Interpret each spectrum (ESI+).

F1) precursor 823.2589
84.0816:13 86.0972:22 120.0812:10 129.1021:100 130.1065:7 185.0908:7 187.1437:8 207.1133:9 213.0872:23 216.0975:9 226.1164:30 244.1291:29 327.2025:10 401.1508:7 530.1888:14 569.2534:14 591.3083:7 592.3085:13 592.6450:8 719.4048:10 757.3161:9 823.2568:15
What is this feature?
Low-mass fragments fit 120.0812 C8H10N+, 86.0972 C5H12N+. No formula scored well. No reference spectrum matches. Retention time: 182 s.

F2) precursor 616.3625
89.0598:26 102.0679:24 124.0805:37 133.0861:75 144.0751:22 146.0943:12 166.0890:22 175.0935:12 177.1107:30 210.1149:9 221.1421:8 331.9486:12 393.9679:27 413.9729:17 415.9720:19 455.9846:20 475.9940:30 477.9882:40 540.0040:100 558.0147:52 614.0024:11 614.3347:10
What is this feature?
Low-mass fragments fit 89.0598 C4H9O2+. No formula scored well. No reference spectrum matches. Retention time: 262 s.

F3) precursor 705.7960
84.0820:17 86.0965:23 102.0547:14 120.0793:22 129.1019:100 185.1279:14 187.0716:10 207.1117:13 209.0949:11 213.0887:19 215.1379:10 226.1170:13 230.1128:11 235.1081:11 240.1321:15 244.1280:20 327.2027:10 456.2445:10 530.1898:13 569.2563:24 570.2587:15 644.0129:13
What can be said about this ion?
Low-mass fragments fit 102.0547 C4H8NO2+, 86.0965 C5H12N+. No formula scored well. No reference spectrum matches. Retention time: 184 s.

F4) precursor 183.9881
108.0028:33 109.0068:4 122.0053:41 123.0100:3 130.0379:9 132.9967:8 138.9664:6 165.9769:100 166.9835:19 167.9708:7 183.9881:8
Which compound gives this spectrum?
Tentative composition C7H6NOS2+. This spectrum alone may not be enough to confirm it. Confidence 0.83. Retention time: 237 s.
Structure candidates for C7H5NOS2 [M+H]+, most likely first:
2-hydroxysulfanyl-1,3-benzothiazole, OSc1nc2ccccc2s1: 0.42
something else: 0.58
Peak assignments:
183.9881 C7H6NOS2+ (precursor)
165.9769 C7H4NS2+ (loss of H2O)
122.0053 C6H4NS+ (loss of CH2OS)
108.0028 C6H4S+•

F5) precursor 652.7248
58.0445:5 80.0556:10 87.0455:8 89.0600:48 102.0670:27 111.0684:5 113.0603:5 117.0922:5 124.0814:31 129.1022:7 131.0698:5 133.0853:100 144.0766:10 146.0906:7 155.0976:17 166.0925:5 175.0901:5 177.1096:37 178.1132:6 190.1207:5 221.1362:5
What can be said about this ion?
Low-mass fragments fit 129.1022 C6H13N2O+, 113.0603 C6H9O2+, 89.0600 C4H9O2+. No formula scored well. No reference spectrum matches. Retention time: 265 s.

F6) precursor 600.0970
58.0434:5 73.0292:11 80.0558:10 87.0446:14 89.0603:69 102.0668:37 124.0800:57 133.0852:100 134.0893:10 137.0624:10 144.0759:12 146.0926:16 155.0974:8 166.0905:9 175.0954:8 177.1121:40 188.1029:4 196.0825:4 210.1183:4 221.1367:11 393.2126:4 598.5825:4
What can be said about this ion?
Low-mass fragments fit 89.0603 C4H9O2+, 87.0446 C4H7O2+, 73.0292 C3H5O2+. No formula scored well. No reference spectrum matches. Retention time: 274 s.

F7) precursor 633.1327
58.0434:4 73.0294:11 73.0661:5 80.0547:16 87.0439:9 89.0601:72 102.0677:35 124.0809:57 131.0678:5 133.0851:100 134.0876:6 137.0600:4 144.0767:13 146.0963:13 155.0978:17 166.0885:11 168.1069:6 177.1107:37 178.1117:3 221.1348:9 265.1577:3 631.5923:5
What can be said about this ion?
Low-mass fragments fit 146.0963 C10H12N+, 89.0601 C4H9O2+, 87.0439 C4H7O2+. No formula scored well. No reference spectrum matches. Retention time: 276 s.

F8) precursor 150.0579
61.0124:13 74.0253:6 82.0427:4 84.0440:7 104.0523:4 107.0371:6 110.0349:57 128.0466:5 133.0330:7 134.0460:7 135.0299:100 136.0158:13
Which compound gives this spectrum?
Ion formula C5H12NO2S+; adduct and structure open. Much of the strong signal is not assigned to this ion. Retention time: 20 s.

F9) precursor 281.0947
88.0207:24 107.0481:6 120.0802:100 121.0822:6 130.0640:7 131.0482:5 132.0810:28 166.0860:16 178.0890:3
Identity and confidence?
[M+H]+ of C13H16N2O3S; probably 3-phenyl-2-(1,3-thiazolidine-4-carbonylamino)propanoic acid, O=C(O)C(Cc1ccccc1)NC(=O)C1CSCN1 or a near isomer. Class: Carboxylic acids and derivatives. Confidence 0.72. Retention time: 152 s.
Structure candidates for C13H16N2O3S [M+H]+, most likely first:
3-phenyl-2-(1,3-thiazolidine-4-carbonylamino)propanoic acid, O=C(O)C(Cc1ccccc1)NC(=O)C1CSCN1: 0.72
something else: 0.28
Peak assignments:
132.0810 C9H10N+ (loss of C4H7NO3S)
131.0482 C9H7O+ (loss of C4H10N2O2S)
120.0802 C8H10N+ (loss of C5H7NO3S)
107.0481 C7H7O+ (loss of C6H10N2O2S)
88.0207 C3H6NS+ (loss of C10H11NO3)

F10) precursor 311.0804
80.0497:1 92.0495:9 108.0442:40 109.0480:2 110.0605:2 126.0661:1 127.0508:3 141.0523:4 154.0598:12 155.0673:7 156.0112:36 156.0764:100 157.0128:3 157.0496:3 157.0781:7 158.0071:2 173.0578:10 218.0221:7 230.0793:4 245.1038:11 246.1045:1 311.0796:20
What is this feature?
[M+H]+ of C12H14N4O4S, probably Sulfadimethoxine, COc1cc(NS(=O)(=O)c2ccc(N)cc2)nc(OC)n1. Class: Benzene and substituted derivatives. Confidence 0.79. Retention time: 227 s.
Structure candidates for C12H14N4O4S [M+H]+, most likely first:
Sulfadimethoxine, COc1cc(NS(=O)(=O)c2ccc(N)cc2)nc(OC)n1: 0.79
sulphamoprine, COc1cc(OC)nc(NS(=O)(=O)c2ccc(N)cc2)n1: 0.09
Sulfadoxine, COc1ncnc(NS(=O)(=O)c2ccc(N)cc2)c1OC: 0.05
something else: 0.07
Peak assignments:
311.0796 C12H15N4O4S+ (precursor)
245.1038 C12H13N4O2+ (loss of H2O2S)
218.0221 C6H8N3O4S+ (piece *S(=O)(=O)Nc1cc(OC)nc(OC)n1)
156.0764 C6H10N3O2+ (piece *Nc1cc(OC)nc(OC)n1)
156.0112 C6H6NO2S+ (piece *S(=O)(=O)c1ccc(N)cc1)
108.0442 C6H6NO+
92.0495 C6H6N+ (piece *c1ccc(N)cc1)

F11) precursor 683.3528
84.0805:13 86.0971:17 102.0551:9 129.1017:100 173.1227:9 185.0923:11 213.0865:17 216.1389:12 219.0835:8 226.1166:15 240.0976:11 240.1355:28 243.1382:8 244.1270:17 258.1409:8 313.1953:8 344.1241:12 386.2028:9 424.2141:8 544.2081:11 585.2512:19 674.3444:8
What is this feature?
Low-mass fragments fit 102.0551 C4H8NO2+, 86.0971 C5H12N+, 84.0805 C5H10N+. No formula scored well. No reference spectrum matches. Retention time: 179 s.

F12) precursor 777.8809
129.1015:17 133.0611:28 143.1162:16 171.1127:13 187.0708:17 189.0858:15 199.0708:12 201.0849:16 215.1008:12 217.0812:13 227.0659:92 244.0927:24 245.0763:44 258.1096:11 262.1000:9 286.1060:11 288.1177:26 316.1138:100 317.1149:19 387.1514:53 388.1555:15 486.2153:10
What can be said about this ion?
No formula scored well. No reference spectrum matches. Retention time: 182 s.

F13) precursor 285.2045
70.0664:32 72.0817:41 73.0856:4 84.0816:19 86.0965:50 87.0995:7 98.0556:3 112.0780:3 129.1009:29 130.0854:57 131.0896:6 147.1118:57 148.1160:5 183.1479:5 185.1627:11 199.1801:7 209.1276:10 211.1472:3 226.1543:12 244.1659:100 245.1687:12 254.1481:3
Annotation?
Low-mass fragments fit 86.0965 C5H12N+, 84.0816 C5H10N+. No formula scored well. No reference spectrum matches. Retention time: 165 s.

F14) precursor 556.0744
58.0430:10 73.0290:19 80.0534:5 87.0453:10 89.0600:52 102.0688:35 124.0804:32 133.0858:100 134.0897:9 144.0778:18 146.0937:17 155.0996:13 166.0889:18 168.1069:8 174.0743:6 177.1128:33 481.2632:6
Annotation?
Low-mass fragments fit 89.0600 C4H9O2+, 73.0290 C3H5O2+. No formula scored well. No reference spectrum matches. Retention time: 271 s.

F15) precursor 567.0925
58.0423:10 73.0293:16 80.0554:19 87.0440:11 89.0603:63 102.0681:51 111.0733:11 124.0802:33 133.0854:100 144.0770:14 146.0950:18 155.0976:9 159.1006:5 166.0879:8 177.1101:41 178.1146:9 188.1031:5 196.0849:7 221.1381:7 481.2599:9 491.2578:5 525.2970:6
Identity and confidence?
Low-mass fragments fit 89.0603 C4H9O2+, 87.0440 C4H7O2+. No formula scored well. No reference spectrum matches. Retention time: 272 s.

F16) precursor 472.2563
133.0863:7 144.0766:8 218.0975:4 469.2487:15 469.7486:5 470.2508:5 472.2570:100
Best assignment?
No formula scored well. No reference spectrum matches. Retention time: 224 s.

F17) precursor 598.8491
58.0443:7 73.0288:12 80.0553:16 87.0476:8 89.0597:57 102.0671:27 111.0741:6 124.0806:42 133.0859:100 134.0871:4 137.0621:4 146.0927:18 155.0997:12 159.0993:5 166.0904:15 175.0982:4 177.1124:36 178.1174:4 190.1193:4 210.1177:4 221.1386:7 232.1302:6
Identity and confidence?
Low-mass fragments fit 89.0597 C4H9O2+, 73.0288 C3H5O2+. No formula scored well. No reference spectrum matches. Retention time: 274 s.

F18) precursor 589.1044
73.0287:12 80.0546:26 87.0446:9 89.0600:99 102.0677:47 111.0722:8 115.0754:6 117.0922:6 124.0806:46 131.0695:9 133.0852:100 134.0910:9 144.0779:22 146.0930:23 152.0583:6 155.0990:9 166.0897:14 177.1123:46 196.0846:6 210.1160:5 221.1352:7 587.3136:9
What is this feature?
Low-mass fragments fit 115.0754 C6H11O2+, 89.0600 C4H9O2+, 87.0446 C4H7O2+, 73.0287 C3H5O2+. No formula scored well. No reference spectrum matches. Retention time: 273 s.

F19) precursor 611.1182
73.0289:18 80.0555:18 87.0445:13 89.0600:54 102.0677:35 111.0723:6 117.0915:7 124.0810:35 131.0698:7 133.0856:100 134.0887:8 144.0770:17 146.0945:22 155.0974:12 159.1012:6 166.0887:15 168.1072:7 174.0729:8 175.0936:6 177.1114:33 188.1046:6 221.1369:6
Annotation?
Low-mass fragments fit 117.0915 C6H13O2+, 89.0600 C4H9O2+, 87.0445 C4H7O2+, 73.0289 C3H5O2+. No formula scored well. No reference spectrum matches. Retention time: 275 s.

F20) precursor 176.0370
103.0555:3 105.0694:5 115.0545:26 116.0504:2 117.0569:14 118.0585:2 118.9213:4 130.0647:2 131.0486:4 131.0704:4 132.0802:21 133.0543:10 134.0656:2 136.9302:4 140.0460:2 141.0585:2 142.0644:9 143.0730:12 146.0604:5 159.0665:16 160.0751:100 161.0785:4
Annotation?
Ion formula C6H10NO3S+; adduct and structure open. A better scan would help confirm this. Much of the strong signal is not assigned to this ion. Retention time: 24 s.

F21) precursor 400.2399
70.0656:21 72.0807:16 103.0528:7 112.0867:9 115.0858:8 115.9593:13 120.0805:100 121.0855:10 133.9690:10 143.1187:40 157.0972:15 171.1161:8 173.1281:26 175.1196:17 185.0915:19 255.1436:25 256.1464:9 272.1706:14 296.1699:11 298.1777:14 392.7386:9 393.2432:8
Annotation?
Low-mass fragments fit 171.1161 C13H15+, 157.0972 C7H13N2O2+, 120.0805 C8H10N+, 115.0858 C5H11N2O+, 112.0867 C5H10N3+, 72.0807 C4H10N+, 70.0656 C4H8N+. No formula scored well. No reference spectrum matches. Retention time: 194 s.

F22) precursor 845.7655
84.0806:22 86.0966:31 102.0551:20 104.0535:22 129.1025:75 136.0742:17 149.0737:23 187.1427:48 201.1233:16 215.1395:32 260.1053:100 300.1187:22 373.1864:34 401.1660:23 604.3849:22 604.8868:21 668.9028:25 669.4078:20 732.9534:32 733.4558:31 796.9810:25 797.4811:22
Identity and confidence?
Low-mass fragments fit 129.1025 C6H13N2O+, 102.0551 C4H8NO2+, 86.0966 C5H12N+, 84.0806 C5H10N+. No formula scored well. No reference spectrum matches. Retention time: 235 s.

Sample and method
Source: Homo sapiens
Instrument: impact
Material: intestinal biopsy
Clinical group: inflammatory bowel disease
Keywords: IBD, Biopsy, GNPS, metabolomics
